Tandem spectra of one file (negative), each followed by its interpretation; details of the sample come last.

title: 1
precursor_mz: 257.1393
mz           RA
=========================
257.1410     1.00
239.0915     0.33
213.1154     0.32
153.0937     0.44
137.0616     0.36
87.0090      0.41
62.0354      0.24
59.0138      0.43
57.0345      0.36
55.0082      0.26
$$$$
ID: Composition C13H21O5-; not identified further. This scan alone may not settle the call. The spectrum may be mixed. Observed at 3.1 min. Collision energy 30.

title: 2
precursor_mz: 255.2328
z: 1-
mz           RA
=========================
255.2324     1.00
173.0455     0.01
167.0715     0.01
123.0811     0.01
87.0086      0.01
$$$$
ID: Tentative composition C16H31O2-. This scan alone may not settle the call. Observed at 3.1 min. Collision energy 30.

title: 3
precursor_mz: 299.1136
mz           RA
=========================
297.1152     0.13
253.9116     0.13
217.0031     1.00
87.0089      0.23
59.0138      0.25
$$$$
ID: Composition C14H19O7-; not identified further. This scan alone may not settle the call. The spectrum may be mixed. Observed at 3.2 min. Collision energy 30.

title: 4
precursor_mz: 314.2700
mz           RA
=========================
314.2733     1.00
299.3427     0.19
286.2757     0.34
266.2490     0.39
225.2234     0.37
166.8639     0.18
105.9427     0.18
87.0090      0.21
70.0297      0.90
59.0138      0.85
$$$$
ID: Formula candidates: C18H36NO3- (60% of fragment height). The first would be C18H37NO3 as [M-H]-. Under C18H36NO3-: fragment formulas: 286.2757 C17H36NO2-, 266.2490 C17H32NO-, 225.2234 C15H29O-, 87.0090 C3H3O3-, 70.0297 C3H4NO-, 59.0138 C2H3O2-. Losses from the precursor: CO to 286.2757. Observed at 3.1 min. Collision energy 30.

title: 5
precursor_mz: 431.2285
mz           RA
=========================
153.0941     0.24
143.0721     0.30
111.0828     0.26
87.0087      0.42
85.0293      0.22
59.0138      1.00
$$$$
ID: Tentative composition C21H35O9-. (p = 0.68). Observed at 3.1 min. Collision energy 30.
Peak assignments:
59.0138 C2H3O2-
85.0293 C4H5O2-
87.0087 C3H3O3-
143.0721 C7H11O3-

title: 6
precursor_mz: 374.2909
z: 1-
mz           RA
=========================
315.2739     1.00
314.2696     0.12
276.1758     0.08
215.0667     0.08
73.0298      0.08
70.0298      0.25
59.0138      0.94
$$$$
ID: Tentative composition C20H40NO5-. (p = 0.53). Observed at 3.2 min. Collision energy 30.
Peak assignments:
59.0138 C2H3O2-
70.0298 C3H4NO-
73.0298 C3H5O2-
314.2696 C18H36NO3- (loss of C2H4O2)

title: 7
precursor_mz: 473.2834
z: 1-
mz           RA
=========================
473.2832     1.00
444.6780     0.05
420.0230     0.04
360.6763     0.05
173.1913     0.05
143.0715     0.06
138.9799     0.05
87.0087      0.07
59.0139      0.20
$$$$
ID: Unknown. The spectrum may be mixed. Observed at 3.2 min. Collision energy 30.

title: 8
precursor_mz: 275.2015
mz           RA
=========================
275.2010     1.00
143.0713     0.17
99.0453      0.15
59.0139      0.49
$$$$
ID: Composition C18H27O2-; not identified further. This scan alone may not settle the call. (p = 0.93). Observed at 3.1 min. Collision energy 30.
Peak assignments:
59.0139 C2H3O2-
99.0453 C5H7O2- (loss of C13H20)
275.2010 C18H27O2- (precursor)

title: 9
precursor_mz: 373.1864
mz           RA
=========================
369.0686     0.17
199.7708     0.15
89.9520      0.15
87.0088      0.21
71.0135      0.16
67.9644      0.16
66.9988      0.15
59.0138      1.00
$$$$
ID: Tentative composition C18H29O8-. (p = 0.83). Observed at 3.1 min. Collision energy 30.
Peak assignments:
59.0138 C2H3O2-
71.0135 C3H3O2-
87.0088 C3H3O3-

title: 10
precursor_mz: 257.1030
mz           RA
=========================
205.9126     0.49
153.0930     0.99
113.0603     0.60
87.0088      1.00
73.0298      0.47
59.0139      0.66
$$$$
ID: Tentative composition C12H17O6-. (p = 0.65). Observed at 3.1 min. Collision energy 30.
Peak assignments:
59.0139 C2H3O2- (loss of C10H14O4)
73.0298 C3H5O2- (loss of C9H12O4)
87.0088 C3H3O3- (loss of C9H14O3)
113.0603 C6H9O2- (loss of C6H8O4)
153.0930 C9H13O2- (loss of C3H4O4)

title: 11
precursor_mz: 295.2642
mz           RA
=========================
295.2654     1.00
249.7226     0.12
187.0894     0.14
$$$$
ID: Tentative composition C19H35O2-. This scan alone may not settle the call. The spectrum may be mixed. Observed at 3.1 min. Collision energy 30.

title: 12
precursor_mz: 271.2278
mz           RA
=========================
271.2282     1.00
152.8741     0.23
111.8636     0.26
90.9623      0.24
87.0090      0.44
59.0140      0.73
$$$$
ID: Tentative composition C16H31O3-. (p = 0.54) The spectrum may be mixed. Observed at 3.1 min. Collision energy 30.
Peak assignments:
59.0140 C2H3O2-
87.0090 C3H3O3- (loss of C13H28)
271.2282 C16H31O3- (precursor)

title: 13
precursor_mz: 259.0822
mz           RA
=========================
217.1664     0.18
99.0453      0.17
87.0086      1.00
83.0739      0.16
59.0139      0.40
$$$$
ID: C11H15O7-; most likely C11H16O7 as [M-H]-. No structure assigned. (p = 0.72) The spectrum may be mixed. Observed at 3.1 min. Collision energy 30.
Ranked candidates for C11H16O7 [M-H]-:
CC(=O)C1(O)OC(C)C(O)(C(C)=O)C1(O)C(C)=O: 18%
CC(=O)OC1C(C)OC(O)(C(C)=O)C1(O)C(C)=O: 15%
CC(=O)OC1C(O)COC(C(C)=O)C1OC(C)=O: 5%
other: 62%
Peak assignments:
59.0139 C2H3O2-
87.0086 C3H3O3- (loss of C8H12O4)
99.0453 C5H7O2- (loss of C6H8O5)

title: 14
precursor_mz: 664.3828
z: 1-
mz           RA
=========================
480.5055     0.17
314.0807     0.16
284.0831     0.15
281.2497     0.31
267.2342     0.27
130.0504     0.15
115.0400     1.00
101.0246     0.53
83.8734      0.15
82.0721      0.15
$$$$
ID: A weak lead: PC 22:2;O, C30H56NO9P, [M+CH3COO]-. This scan alone may not settle the call. (p = 0.68). Observed at 3.2 min. Collision energy 30.
Peak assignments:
101.0246 C4H5O3-
115.0400 C5H7O3-
130.0504 C5H8NO3-
314.0807 C13H17NO6P-

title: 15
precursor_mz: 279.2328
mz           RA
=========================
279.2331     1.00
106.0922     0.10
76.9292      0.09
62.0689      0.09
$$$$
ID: Composition C18H31O2-; not identified further. Another ion of the same compound would help confirm this. Observed at 3.1 min. Collision energy 30.

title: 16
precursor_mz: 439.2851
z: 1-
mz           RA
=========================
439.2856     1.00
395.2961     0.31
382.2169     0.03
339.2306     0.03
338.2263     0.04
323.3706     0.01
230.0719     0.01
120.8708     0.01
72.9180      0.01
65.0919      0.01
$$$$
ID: C28H39O4-; most likely C28H40O4 as [M-H]-. No structure assigned. (p = 0.88). Observed at 3.1 min. Collision energy 30.
Peak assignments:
395.2961 C27H39O2- (loss of CO2)
439.2856 C28H39O4- (precursor)

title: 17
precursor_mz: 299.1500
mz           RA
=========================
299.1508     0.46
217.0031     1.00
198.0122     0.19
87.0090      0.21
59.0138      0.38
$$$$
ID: Tentative composition C15H23O6-. Another ion of the same compound would help confirm this. The spectrum may be mixed. Observed at 3.1 min. Collision energy 30.

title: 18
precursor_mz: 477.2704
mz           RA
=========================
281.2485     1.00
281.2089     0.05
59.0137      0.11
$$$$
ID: Tentative composition C23H41O10-. This scan alone may not settle the call. (p = 0.79) The spectrum may be mixed. Observed at 3.2 min. Collision energy 30.
Peak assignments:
59.0137 C2H3O2-
281.2485 C18H33O2- (loss of C5H8O8)

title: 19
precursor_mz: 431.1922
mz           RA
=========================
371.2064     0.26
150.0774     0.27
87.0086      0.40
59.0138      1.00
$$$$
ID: Tentative composition C20H31O10-. (p = 0.58) The spectrum may be mixed. Observed at 3.2 min. Collision energy 30.
Peak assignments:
59.0138 C2H3O2-
87.0086 C3H3O3-

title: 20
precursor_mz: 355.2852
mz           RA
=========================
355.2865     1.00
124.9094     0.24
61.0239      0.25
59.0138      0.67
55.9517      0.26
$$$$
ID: Composition C21H39O4-; not identified further. The spectrum may be mixed. Observed at 3.2 min. Collision energy 30.

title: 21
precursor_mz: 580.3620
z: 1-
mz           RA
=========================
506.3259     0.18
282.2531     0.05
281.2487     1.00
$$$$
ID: Likely the lipid LPC 18:1 (C26H52NO7P, [M+CH3COO]-). (p = 0.87). Observed at 3.1 min. Collision energy 30.
Peak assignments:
281.2487 C18H33O2-
506.3259 C25H49NO7P- (loss of C3H6O2)

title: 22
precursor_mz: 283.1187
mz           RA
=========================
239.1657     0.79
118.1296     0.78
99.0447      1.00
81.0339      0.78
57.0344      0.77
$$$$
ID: Tentative composition C14H19O6-. (p = 0.72) The spectrum may be mixed. Observed at 3.1 min. Collision energy 30.
Peak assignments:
57.0344 C3H5O-
81.0339 C5H5O-
99.0447 C5H7O2- (loss of C9H12O4)

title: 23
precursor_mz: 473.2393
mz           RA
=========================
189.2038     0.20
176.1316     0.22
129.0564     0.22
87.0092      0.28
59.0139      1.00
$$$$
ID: Tentative composition C23H37O10-. Another ion of the same compound would help confirm this. (p = 0.58) The spectrum may be mixed. Observed at 3.1 min. Collision energy 30.
Peak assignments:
59.0139 C2H3O2-
87.0092 C3H3O3-
129.0564 C6H9O3-

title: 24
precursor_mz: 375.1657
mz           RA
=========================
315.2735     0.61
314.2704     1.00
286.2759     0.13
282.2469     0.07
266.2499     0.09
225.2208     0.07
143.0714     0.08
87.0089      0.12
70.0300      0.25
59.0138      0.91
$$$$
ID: Composition C17H27O9-; not identified further. This scan alone may not settle the call. Much of the strong signal is not assigned to this ion. The spectrum may be mixed. Observed at 3.1 min. Collision energy 30.

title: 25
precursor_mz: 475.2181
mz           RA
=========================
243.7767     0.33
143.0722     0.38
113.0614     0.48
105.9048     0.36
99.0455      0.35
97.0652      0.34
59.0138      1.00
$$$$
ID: Tentative composition C22H35O11-. (p = 0.60) The spectrum may be mixed. Observed at 3.1 min. Collision energy 30.
Peak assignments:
59.0138 C2H3O2-
97.0652 C6H9O-
99.0455 C5H7O2-
113.0614 C6H9O2-
143.0722 C7H11O3-

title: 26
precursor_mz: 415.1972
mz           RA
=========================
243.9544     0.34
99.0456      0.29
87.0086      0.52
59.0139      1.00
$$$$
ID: Tentative composition C20H31O9-. (p = 0.64) The spectrum may be mixed. Observed at 3.2 min. Collision energy 30.
Peak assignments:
59.0139 C2H3O2-
87.0086 C3H3O3-
99.0456 C5H7O2-

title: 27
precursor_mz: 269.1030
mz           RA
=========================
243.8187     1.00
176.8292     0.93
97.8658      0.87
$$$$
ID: Tentative composition C13H17O6-. This scan alone may not settle the call. The spectrum may be mixed. Observed at 3.1 min. Collision energy 30.

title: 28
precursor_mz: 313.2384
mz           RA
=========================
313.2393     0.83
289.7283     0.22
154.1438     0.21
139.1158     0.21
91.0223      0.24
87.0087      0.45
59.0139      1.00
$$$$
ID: Tentative composition C18H33O4-. (p = 0.57) The spectrum may be mixed. Observed at 3.2 min. Collision energy 30.
Peak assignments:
59.0139 C2H3O2-
87.0087 C3H3O3-
313.2393 C18H33O4- (precursor)

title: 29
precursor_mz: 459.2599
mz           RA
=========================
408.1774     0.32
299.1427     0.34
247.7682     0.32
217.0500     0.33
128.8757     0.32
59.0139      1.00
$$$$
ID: Tentative composition C23H39O9-. Another ion of the same compound would help confirm this. (p = 0.59) The spectrum may be mixed. Observed at 3.1 min. Collision energy 30.
Peak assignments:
59.0139 C2H3O2-
217.0500 C12H9O4-

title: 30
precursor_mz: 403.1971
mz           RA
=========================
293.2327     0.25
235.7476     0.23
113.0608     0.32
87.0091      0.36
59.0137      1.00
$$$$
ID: Composition C19H31O9-; not identified further. This scan alone may not settle the call. (p = 0.94) The spectrum may be mixed. Observed at 3.1 min. Collision energy 30.
Peak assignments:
59.0137 C2H3O2-
87.0091 C3H3O3-
113.0608 C6H9O2-

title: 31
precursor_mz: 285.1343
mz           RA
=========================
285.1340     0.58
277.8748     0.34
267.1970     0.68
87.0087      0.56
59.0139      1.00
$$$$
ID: Tentative composition C14H21O6-. (p = 0.64) The spectrum may be mixed. Observed at 3.1 min. Collision energy 30.
Peak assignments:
59.0139 C2H3O2-
87.0087 C3H3O3- (loss of C11H18O3)
285.1340 C14H21O6- (precursor)

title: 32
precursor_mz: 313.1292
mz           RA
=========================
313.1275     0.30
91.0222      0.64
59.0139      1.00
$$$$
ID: Tentative composition C15H21O7-. This scan alone may not settle the call. (p = 0.85) The spectrum may be mixed. Observed at 3.2 min. Collision energy 30.
Peak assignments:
59.0139 C2H3O2-
313.1275 C15H21O7- (precursor)

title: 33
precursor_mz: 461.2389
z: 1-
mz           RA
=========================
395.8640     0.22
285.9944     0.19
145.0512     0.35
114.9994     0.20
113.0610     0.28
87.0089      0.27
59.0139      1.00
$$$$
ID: Tentative composition C22H37O10-. (p = 0.62) The spectrum may be mixed. Observed at 3.1 min. Collision energy 30.
Peak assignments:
59.0139 C2H3O2-
87.0089 C3H3O3-
113.0610 C6H9O2-
145.0512 C6H9O4-

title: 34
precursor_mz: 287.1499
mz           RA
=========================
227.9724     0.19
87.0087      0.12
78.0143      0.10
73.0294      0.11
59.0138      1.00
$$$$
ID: Tentative composition C14H23O6-. (p = 0.62) The spectrum may be mixed. Observed at 3.2 min. Collision energy 30.
Peak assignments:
59.0138 C2H3O2-
73.0294 C3H5O2-
87.0087 C3H3O3-

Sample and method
Source: Caenorhabditis elegans
MS platform: Thermo Orbitrap ID-X Tribrid
Study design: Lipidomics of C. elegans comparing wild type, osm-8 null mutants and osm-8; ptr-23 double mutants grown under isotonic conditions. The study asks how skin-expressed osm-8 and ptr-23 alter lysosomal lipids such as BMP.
Time: day 1 adult
Medium: NGM plates with OP50, 51 mM NaCl
Material: whole worms (day 1 adults)
Genotype: osm-8(dr170) mutant
Method: negative mode lipidomics, C18
Data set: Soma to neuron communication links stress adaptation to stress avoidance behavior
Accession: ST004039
